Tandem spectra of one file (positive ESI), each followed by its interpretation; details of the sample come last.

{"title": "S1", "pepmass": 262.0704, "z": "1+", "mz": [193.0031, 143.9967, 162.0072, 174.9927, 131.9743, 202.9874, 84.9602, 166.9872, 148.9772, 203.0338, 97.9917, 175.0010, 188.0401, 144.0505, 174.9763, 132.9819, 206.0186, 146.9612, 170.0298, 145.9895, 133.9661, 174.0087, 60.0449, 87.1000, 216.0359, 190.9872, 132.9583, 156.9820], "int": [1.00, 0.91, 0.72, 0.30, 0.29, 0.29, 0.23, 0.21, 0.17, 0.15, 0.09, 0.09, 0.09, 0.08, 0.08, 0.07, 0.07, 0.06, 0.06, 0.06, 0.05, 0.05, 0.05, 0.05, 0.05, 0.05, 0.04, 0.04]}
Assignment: Likely calcium adduct ion: CaC8H15N4O2Na+. Confidence 0.63. tR 2.5 min.

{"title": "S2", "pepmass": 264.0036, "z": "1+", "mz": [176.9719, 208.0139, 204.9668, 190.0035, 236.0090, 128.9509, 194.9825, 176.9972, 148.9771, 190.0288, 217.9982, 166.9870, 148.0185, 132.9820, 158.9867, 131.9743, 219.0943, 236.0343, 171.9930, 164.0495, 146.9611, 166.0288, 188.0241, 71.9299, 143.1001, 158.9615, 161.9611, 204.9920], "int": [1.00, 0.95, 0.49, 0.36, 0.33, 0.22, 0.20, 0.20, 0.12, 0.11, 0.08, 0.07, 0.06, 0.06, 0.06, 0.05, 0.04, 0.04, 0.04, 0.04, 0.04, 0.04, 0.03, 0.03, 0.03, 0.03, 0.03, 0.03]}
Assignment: Reads as inorganic or metal-containing ion. Confidence 0.80. tR 2.5 min.

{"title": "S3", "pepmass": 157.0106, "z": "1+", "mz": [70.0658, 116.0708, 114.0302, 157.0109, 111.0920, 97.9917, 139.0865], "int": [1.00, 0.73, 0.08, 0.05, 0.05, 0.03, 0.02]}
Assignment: Formula: undetermined. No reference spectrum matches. tR 2.5 min.

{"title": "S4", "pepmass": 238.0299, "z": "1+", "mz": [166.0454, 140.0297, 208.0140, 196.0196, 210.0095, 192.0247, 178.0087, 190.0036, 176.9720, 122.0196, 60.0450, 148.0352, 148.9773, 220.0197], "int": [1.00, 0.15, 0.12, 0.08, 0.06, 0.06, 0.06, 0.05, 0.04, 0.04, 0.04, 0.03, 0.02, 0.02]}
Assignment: Candidate ion formulas, none certain: C7H13NO4PS+, score 0.12. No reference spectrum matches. tR 2.5 min.

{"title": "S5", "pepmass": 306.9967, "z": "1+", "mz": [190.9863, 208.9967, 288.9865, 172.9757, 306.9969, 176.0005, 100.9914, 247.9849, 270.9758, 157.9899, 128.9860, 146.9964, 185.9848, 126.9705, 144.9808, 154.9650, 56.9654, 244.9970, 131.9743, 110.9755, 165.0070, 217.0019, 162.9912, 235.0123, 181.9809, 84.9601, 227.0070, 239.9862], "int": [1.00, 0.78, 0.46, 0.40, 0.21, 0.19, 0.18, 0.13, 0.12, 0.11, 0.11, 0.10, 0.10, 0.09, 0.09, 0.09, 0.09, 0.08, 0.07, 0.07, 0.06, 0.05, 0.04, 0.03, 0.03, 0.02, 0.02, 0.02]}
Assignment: Likely calcium adduct ion: CaC8H11O10+. Confidence 0.92. tR 2.5 min.

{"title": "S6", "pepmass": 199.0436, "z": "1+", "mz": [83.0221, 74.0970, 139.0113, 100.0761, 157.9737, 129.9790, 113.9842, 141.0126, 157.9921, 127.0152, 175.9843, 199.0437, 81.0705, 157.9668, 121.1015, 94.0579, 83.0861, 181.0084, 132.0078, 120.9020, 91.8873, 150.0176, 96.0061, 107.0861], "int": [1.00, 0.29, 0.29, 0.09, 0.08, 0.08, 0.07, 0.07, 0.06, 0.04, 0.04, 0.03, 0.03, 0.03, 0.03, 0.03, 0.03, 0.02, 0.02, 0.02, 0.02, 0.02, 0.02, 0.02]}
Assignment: [M+Na]+ of C4H8N4O4; best candidate, uncertain: Allantoic acid, NC(=O)NC(NC(N)=O)C(=O)O. This ion alone may not settle the call. Confidence 0.61. tR 2.6 min.
Fragment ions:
- 139.0113: C3H4N2NaO3+ loss of CH4N2O
- 199.0437: C4H8N4NaO4+ precursor

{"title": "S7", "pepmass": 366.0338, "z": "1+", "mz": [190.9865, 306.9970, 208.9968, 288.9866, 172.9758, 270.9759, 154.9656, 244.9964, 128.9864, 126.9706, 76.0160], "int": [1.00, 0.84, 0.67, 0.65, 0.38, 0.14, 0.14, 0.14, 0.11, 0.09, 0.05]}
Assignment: Reads as inorganic or metal-containing ion. Confidence 0.80. tR 2.5 min.

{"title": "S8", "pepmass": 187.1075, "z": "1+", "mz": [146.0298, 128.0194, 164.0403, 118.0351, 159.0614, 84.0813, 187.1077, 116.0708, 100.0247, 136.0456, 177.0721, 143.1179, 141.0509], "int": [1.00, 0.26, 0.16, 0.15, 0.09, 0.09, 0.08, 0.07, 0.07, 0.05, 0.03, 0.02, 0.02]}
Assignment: By mass alone: 116.0708 C5H10NO2+, 84.0813 C5H10N+. Formula: undetermined. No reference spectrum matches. tR 2.5 min.

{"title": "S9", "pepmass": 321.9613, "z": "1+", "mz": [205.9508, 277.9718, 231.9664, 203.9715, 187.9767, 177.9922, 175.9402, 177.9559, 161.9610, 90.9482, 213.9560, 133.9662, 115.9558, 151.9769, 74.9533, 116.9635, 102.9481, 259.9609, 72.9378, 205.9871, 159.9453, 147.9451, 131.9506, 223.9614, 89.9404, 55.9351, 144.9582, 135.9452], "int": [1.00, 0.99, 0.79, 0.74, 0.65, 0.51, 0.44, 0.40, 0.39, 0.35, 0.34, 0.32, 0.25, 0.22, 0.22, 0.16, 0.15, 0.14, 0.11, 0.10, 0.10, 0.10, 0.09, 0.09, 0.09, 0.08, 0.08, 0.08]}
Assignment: Reads as inorganic or metal-containing ion. Confidence 0.80. tR 2.5 min.

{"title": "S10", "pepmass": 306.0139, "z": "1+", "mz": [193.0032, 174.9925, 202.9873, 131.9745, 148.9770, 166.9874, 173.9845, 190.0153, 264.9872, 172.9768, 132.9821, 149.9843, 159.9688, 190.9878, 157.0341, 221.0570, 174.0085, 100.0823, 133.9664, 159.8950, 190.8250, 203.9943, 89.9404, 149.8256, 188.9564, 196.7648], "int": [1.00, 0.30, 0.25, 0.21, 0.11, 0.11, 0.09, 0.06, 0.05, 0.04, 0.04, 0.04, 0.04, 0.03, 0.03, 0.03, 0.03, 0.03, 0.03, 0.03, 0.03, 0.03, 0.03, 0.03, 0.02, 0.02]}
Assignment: Likely iron adduct ion: FeC8H14N2O7+. Confidence 0.57. tR 2.5 min.

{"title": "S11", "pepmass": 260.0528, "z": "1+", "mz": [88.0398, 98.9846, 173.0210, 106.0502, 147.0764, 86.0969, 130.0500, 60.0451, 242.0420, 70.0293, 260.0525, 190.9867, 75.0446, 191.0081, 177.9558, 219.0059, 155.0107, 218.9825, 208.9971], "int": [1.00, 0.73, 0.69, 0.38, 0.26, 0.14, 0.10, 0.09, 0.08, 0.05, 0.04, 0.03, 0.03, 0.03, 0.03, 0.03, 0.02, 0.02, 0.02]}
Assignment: Tentatively glycero-3-phosphoserine, NC(COP(=O)(O)OCC(O)CO)C(=O)O or a related isomer (C6H14NO8P, [M+H]+). Confidence 0.53. tR 2.5 min.
Chance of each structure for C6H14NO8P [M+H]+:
- glycero-3-phosphoserine, NC(COP(=O)(O)OCC(O)CO)C(=O)O (0.43)
- NC(COP(=O)(O)OC(CO)CO)C(=O)O (0.05)
- not listed (0.52)
Fragment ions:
- 60.0451: C2H6NO+
- 70.0293: C3H4NO+
- 86.0969: C5H12N+
- 88.0398: C3H6NO2+
- 98.9846: H4O4P+
- 106.0502: C3H8NO3+
- 130.0500: C5H8NO3+
- 173.0210: C3H10O6P+ loss of C3H5NO2
- 260.0525: C6H15NO8P+ precursor

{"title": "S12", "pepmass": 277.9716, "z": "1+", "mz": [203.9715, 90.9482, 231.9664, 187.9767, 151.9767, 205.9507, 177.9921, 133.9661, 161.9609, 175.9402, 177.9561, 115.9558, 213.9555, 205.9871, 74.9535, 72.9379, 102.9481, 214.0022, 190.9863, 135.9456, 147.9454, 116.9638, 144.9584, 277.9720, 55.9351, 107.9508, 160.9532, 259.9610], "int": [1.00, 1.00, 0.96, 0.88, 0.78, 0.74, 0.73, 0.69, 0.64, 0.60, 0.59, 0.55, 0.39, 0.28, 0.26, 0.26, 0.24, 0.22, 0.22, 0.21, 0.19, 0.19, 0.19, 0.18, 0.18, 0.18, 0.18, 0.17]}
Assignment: Reads as inorganic or metal-containing ion. Confidence 0.80. tR 2.5 min.

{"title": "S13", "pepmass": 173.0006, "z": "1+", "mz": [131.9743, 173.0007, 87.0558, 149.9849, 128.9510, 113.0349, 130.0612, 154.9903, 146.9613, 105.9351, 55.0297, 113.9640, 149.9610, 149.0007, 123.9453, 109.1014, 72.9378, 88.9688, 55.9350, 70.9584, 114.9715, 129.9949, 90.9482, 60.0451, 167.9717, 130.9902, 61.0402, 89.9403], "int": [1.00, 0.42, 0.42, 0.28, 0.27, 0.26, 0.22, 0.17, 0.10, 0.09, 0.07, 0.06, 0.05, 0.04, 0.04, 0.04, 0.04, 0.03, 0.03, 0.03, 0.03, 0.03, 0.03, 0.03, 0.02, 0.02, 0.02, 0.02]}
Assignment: Reads as inorganic or metal-containing ion. Confidence 0.80. tR 2.5 min.

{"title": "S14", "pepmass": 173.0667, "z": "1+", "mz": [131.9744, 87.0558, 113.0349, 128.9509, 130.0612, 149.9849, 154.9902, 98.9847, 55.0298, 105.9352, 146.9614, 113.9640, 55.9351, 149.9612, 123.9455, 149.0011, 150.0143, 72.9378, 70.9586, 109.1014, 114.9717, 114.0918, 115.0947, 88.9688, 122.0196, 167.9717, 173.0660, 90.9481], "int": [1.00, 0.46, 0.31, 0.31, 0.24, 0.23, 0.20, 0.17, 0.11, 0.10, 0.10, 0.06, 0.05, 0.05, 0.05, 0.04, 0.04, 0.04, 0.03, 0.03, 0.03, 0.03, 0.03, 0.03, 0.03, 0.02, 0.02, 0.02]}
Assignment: C5H9N4O3+; most likely C5H8N4O3 as [M+H]+. No structure assigned. Some main peaks are unassigned, so the spectrum may be mixed. tR 2.5 min.

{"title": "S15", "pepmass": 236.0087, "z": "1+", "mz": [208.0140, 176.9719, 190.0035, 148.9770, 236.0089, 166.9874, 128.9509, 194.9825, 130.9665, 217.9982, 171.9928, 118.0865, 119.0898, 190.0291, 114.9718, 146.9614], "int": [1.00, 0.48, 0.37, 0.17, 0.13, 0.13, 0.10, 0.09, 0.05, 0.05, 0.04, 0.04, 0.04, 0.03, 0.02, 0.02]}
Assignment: Reads as inorganic or metal-containing ion. Confidence 0.80. tR 2.5 min.

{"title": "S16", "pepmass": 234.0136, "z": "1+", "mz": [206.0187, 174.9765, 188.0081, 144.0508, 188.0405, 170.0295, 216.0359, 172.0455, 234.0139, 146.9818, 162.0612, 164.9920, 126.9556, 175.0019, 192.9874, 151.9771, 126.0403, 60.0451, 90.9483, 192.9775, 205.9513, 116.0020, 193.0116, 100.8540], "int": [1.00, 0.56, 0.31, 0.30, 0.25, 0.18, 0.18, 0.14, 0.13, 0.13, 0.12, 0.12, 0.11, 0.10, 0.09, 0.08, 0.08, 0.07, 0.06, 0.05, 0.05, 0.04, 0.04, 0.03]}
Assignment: Losses from the precursor: CO to 206.0187, CH2O2 to 188.0081. Formula: undetermined. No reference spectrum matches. tR 2.5 min.

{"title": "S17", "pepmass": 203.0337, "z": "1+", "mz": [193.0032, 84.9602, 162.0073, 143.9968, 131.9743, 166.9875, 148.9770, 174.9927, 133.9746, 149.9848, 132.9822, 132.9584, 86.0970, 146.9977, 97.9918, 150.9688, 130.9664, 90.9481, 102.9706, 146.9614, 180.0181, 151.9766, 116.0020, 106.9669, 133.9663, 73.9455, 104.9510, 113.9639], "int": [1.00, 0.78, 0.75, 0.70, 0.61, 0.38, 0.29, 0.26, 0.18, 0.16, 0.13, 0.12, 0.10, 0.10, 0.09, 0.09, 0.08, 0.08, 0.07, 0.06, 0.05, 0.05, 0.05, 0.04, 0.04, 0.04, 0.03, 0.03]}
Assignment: Likely calcium adduct ion: CaC6H10N3ONa+. Confidence 0.76. tR 2.5 min.

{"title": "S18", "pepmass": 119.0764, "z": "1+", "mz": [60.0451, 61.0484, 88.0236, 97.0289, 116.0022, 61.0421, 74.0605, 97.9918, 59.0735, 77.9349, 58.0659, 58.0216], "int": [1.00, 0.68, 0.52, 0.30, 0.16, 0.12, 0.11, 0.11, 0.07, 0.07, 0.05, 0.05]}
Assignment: By mass alone: 58.0659 C3H8N+. Formula: undetermined. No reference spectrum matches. tR 2.5 min.

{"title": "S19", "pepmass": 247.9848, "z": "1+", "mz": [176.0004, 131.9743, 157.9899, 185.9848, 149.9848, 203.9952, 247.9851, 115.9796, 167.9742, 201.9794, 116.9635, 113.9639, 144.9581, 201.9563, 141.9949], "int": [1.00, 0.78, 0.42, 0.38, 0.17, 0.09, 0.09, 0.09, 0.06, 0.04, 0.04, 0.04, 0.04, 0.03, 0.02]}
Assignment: Likely iron adduct ion: FeC6H10NO6+. Confidence 0.85. tR 2.5 min.

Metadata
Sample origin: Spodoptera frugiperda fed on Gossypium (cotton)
Acquired on: Q Exactive
Preparation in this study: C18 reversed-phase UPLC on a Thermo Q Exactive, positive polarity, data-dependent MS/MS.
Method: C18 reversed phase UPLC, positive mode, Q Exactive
Material: larval midgut content
Study: Massive Cotton pos gutcontent faeces
